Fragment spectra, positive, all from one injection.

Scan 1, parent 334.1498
intense	137.060 [C8H9O2+ (loss of C6H15NO6)]
faint	86.097 / 87.044 [C4H7O2+] / 88.076 / 97.029 [C5H5O2+] / 187.144 / 239.052 / 284.089 / 298.165
Annotation: Tentatively vanilloloside, COc1cc(CO)ccc1OC1OC(CO)C(O)C(O)C1O or a related isomer (C14H20O8, [M+NH4]+). Estimated probability 0.64. Retention 33 s.
Chance of each structure for C14H20O8 [M+NH4]+: vanilloloside, COc1cc(CO)ccc1OC1OC(CO)C(O)C(O)C1O, p=22%; other, p=78%

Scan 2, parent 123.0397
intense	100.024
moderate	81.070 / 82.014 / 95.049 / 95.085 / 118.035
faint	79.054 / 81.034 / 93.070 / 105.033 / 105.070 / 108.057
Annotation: Probably not a sample metabolite as such: magnesium adduct ion, MgC4H7N2O+. Estimated probability 0.92. Retention 36 s.

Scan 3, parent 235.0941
intense	235.094 [C11H16NaO4+ (precursor)]
moderate	211.941
faint	80.998 / 91.054 [C7H7+ (loss of C4H9NaO4)] / 99.044 [C5H7O2+ (loss of C6H9NaO2)] / 105.070 [C8H9+ (loss of C3H7NaO4)] / 109.065 [C7H9O+ (loss of C4H7NaO3)] / 121.065 [C8H9O+ (loss of C3H7NaO3)] / 133.101 [C10H13+ (loss of CH3NaO4)] / 135.081 [C9H11O+ (loss of C2H5NaO3)] / 137.059 [C8H9O2+ (loss of C3H7NaO2)] / 147.080 [C10H11O+ (loss of CH5NaO3)] / 149.096 [C10H13O+ (loss of CH3NaO3)] / 159.080 [C11H11O+ (loss of H5NaO3)] / 173.891 / 175.112 / 177.091 [C11H13O2+ (loss of H3NaO2)] / 188.925 / 189.091 / 193.930 / 217.122
Annotation: Composition C11H16NaO4+; not identified further. This ion alone may not settle the call. Estimated probability 0.90. Retention 75 s.

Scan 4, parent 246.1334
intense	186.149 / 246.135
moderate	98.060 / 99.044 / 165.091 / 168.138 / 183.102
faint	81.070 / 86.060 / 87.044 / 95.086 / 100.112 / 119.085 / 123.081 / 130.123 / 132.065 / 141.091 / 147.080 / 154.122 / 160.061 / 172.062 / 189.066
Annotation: Tentative formulas, best first: C11H20NO5+, score 0.88. The first would be C11H19NO5 as [M+H]+. Assuming C11H20NO5+: fragment formulas: 183.102 C10H15O3+, 168.138 C10H18NO+, 165.091 C10H13O2+, 154.122 C9H16NO+, 147.080 C10H11O+, 141.091 C8H13O2+, 132.065 C5H10NO3+, 130.123 C7H16NO+, 123.081 C8H11O+, 119.085 C9H11+, 100.112 C6H14N+, 99.044 C5H7O2+, 98.060 C5H8NO+, 95.086 C7H11+, 87.044 C4H7O2+, 86.060 C4H8NO+, 81.070 C6H9+. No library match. Retention 145 s.

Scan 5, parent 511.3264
intense	79.054 [C6H7+] / 81.070 [C6H9+] / 83.086 [C6H11+] / 93.070 [C7H9+] / 95.086 [C7H11+] / 97.101 [C7H13+] / 107.086 [C8H11+] / 109.065 [C7H9O+] / 109.101 [C8H13+] / 125.096 [C8H13O+] / 277.216 [C18H29O2+]
moderate	83.049 [C5H7O+] / 95.049 [C6H7O+] / 105.070 [C8H9+] / 111.080 [C7H11O+] / 119.086 [C9H11+] / 121.101 [C9H13+] / 123.080 [C8H11O+] / 133.101 [C10H13+] / 147.117 [C11H15+] / 151.112 [C10H15O+] / 217.143 [C11H21O4+]
Annotation: C28H47O8+; most likely C28H46O8 as [M+H]+. No structure assigned. Estimated probability 0.75. Retention 284 s.

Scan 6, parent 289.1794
intense	289.180 [C18H25O3+ (precursor)]
moderate	118.123
faint	81.070 [C6H9+] / 83.086 [C6H11+] / 93.070 [C7H9+ (loss of C11H16O3)] / 95.085 [C7H11+ (loss of C11H14O3)] / 105.070 [C8H9+ (loss of C10H16O3)] / 107.085 [C8H11+ (loss of C10H14O3)] / 119.085 [C9H11+ (loss of C9H14O3)] / 119.126 / 123.080 [C8H11O+ (loss of C10H14O2)] / 133.101 [C10H13+ (loss of C8H12O3)] / 135.081 [C9H11O+ (loss of C9H14O2)] / 145.101 [C11H13+ (loss of C7H12O3)] / 147.117 [C11H15+ (loss of C7H10O3)] / 149.096 [C10H13O+ (loss of C8H12O2)] / 159.080 [C11H11O+ (loss of C7H14O2)] / 161.096 [C11H13O+ (loss of C7H12O2)] / 163.075 [C10H11O2+ (loss of C8H14O)] / 165.091 [C10H13O2+ (loss of C8H12O)] / 271.169 [C18H23O2+ (loss of H2O)] / 271.246
Annotation: Ion formula probably C18H25O3+. Estimated probability 0.78. Retention 286 s.

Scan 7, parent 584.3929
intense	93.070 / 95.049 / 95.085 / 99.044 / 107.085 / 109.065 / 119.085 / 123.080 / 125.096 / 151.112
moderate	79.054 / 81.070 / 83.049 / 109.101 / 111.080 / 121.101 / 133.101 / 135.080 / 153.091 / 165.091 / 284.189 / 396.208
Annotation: By mass alone: 151.112 C10H15O+, 135.080 C9H11O+, 133.101 C10H13+, 125.096 C8H13O+, 123.080 C8H11O+, 121.101 C9H13+, 119.085 C9H11+, 111.080 C7H11O+, 109.101 C8H13+, 109.065 C7H9O+, 107.085 C8H11+, 99.044 C5H7O2+, 95.085 C7H11+, 95.049 C6H7O+, 93.070 C7H9+, 83.049 C5H7O+, 81.070 C6H9+, 79.054 C6H7+. Tentative formulas, best first: C28H59NO9P+, score 0.20; C35H54NO6+, score 0.17. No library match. Retention 297 s.

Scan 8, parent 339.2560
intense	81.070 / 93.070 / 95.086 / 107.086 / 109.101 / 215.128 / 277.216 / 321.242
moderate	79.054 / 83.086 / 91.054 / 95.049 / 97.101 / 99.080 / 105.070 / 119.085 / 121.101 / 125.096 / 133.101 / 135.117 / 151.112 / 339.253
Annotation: By mass alone: 135.117 C10H15+, 133.101 C10H13+, 125.096 C8H13O+, 121.101 C9H13+, 119.085 C9H11+, 109.101 C8H13+, 107.086 C8H11+, 105.070 C8H9+, 99.080 C6H11O+, 97.101 C7H13+, 95.086 C7H11+, 95.049 C6H7O+, 93.070 C7H9+, 91.054 C7H7+, 83.086 C6H11+, 81.070 C6H9+, 79.054 C6H7+. Often a marker: 91.054 (benzyl or tropylium); isomers are possible. Formula: undetermined. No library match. Retention 316 s.

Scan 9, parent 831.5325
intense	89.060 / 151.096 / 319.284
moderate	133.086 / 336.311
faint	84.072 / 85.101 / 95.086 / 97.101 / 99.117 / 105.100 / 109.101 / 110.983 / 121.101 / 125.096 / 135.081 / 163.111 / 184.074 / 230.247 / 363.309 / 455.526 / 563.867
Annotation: By mass alone: 133.086 C6H13O3+, 89.060 C4H9O2+, 85.101 C6H13+. Often a marker: 133.086 (polyethylene glycol unit), 89.060 (polyethylene glycol unit); isomers are possible. Formula: undetermined. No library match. Retention 329 s.

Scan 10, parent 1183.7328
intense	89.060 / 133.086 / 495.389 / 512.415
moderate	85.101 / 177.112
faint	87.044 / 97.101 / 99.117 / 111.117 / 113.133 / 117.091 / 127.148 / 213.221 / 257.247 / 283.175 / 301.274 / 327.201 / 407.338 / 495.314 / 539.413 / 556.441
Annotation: By mass alone: 133.086 C6H13O3+, 117.091 C6H13O2+, 97.101 C7H13+, 89.060 C4H9O2+, 85.101 C6H13+. Often a marker: 133.086 (polyethylene glycol unit), 89.060 (polyethylene glycol unit); isomers are possible. Formula: undetermined. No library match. Retention 350 s.

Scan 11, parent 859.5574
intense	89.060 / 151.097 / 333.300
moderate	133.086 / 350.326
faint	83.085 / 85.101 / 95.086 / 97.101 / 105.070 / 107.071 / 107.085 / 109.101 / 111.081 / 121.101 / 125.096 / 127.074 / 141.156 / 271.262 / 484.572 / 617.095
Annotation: By mass alone: 151.097 C6H15O4+, 133.086 C6H13O3+, 89.060 C4H9O2+, 85.101 C6H13+. Often a marker: 133.086 (polyethylene glycol unit), 89.060 (polyethylene glycol unit); isomers are possible. Formula: undetermined. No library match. Retention 360 s.

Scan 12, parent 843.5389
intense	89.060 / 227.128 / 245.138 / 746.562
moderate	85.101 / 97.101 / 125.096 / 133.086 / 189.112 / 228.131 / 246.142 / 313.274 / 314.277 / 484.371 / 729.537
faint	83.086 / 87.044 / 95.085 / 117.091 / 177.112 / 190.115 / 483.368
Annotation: By mass alone: 133.086 C6H13O3+, 125.096 C8H13O+, 117.091 C6H13O2+, 97.101 C7H13+, 95.085 C7H11+, 89.060 C4H9O2+, 87.044 C4H7O2+, 85.101 C6H13+, 83.086 C6H11+. Often a marker: 133.086 (polyethylene glycol unit), 89.060 (polyethylene glycol unit); isomers are possible. Formula: undetermined. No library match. Retention 375 s.

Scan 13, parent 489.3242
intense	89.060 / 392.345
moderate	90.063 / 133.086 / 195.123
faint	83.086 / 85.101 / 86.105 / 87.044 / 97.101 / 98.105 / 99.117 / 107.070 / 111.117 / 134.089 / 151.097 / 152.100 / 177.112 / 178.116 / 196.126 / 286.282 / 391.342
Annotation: By mass alone: 151.097 C6H15O4+, 133.086 C6H13O3+, 107.070 C4H11O3+, 89.060 C4H9O2+, 85.101 C6H13+. Often a marker: 133.086 (polyethylene glycol unit), 89.060 (polyethylene glycol unit); isomers are possible. Formula: undetermined. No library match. Retention 388 s.

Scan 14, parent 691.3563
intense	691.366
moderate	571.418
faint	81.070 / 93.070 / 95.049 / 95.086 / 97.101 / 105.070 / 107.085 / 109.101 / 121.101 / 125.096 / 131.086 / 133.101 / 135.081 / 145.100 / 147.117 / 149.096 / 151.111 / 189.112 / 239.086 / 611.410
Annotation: By mass alone: 151.111 C10H15O+, 147.117 C11H15+, 133.101 C10H13+, 131.086 C10H11+, 125.096 C8H13O+, 121.101 C9H13+, 109.101 C8H13+, 107.085 C8H11+, 105.070 C8H9+, 97.101 C7H13+, 95.086 C7H11+, 95.049 C6H7O+, 93.070 C7H9+, 81.070 C6H9+. Formula: undetermined. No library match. Retention 424 s.

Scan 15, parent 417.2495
intense	95.086 [C7H11+] / 183.174 [C12H23O+]
moderate	81.070 [C6H9+] / 85.101 [C6H13+] / 89.060 / 109.101 [C8H13+] / 417.251 [C22H33N4O4+ (precursor)]
faint	93.070 [C7H9+] / 107.086 [C8H11+] / 119.085 [C9H11+] / 121.101 [C9H13+] / 123.116 [C9H15+] / 133.101 [C10H13+] / 135.117 [C10H15+] / 137.096 [C9H13O+] / 145.101 [C11H13+] / 149.133 [C11H17+] / 153.055 [C8H9O3+] / 157.099 / 159.117 [C12H15+] / 223.773 / 399.330
Annotation: Ion formula probably C22H33N4O4+. The call may need more than this one scan. Estimated probability 0.57. Retention 424 s.
Chance of each structure for C22H32N4O4 [M+H]+: CC(C)CC(NC(=O)C(N)C(C)C)C(=O)NC(Cc1c[nH]c2ccccc12)C(=O)O, p=8%; CCC(C)C(NC(=O)C(N)C(C)C)C(=O)NC(Cc1c[nH]c2ccccc12)C(=O)O, p=3%; other, p=89%

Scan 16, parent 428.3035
intense	89.060 [C4H9O2+] / 107.070 [C4H11O3+] / 428.306 [C20H46NO6S+ (precursor)]
moderate	81.070 [C6H9+] / 331.320 [C20H43O3+ (loss of H3NO3S)]
faint	83.049 [C5H7O+] / 83.086 [C6H11+] / 85.101 [C6H13+] / 93.070 [C7H9+] / 95.086 [C7H11+] / 97.101 [C7H13+] / 109.101 [C8H13+] / 119.086 [C9H11+] / 121.101 [C9H13+] / 125.096 [C8H13O+] / 135.117 [C10H15+] / 176.113 / 191.106 [C12H15O2+] / 192.110 / 314.276 / 410.349 / 425.463
Annotation: Tentatively 2-(2-hexadecoxyethoxy)ethyl hydrogen sulfate, CCCCCCCCCCCCCCCCOCCOCCOS(=O)(=O)O or a related isomer (C20H42O6S, [M+NH4]+). Class: Organic sulfuric acids and derivatives. Estimated probability 0.67. Retention 450 s.
Chance of each structure for C20H42O6S [M+NH4]+: 2-(2-hexadecoxyethoxy)ethyl hydrogen sulfate, CCCCCCCCCCCCCCCCOCCOCCOS(=O)(=O)O, p=67%; other, p=33%

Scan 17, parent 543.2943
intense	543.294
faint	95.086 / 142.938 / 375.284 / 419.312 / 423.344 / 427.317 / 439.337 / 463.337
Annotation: Neutral losses: SO3 to 463.337. By mass alone: 95.086 C7H11+. Formula: undetermined. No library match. Retention 470 s.

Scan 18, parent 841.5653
intense	89.060 [C4H9O2+] / 744.584
moderate	85.101 [C6H13+] / 133.086 [C6H13O3+] / 727.561
faint	81.070 [C6H9+] / 87.044 [C4H7O2+] / 97.101 [C7H13+] / 117.091 [C6H13O2+] / 177.112 [C8H17O4+] / 225.214 / 237.782 / 269.976 [C2H8NO12S+] / 313.312 / 451.339 / 794.083 / 841.573 [C38H85N2O15S+ (precursor)]
Annotation: Ion formula probably C38H85N2O15S+. This ion alone may not settle the call. Estimated probability 0.70. Retention 496 s.

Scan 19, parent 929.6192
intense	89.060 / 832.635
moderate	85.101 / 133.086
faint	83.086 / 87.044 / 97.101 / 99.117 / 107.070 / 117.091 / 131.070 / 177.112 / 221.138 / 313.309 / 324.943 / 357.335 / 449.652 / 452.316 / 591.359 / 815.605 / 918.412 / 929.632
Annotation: By mass alone: 133.086 C6H13O3+, 117.091 C6H13O2+, 89.060 C4H9O2+, 87.044 C4H7O2+, 85.101 C6H13+. Often a marker: 133.086 (polyethylene glycol unit), 89.060 (polyethylene glycol unit); isomers are possible. Formula: undetermined. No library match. Retention 499 s.

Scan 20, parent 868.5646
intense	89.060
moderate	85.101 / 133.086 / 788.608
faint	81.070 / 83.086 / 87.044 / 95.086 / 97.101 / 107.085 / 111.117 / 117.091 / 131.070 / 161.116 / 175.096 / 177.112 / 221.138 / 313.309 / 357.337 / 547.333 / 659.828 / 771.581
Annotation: Neutral losses: SO3 to 788.608. By mass alone: 133.086 C6H13O3+, 117.091 C6H13O2+, 97.101 C7H13+, 89.060 C4H9O2+, 87.044 C4H7O2+, 85.101 C6H13+, 83.086 C6H11+. Often a marker: 133.086 (polyethylene glycol unit), 89.060 (polyethylene glycol unit); isomers are possible. Formula: undetermined. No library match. Retention 501 s.

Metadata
Organism listed for the study: Homo sapiens
MS platform: Q Exactive
Extract: ethanol
Material: surface swab
Setting: house
Title: Homechem LCMS data
MassIVE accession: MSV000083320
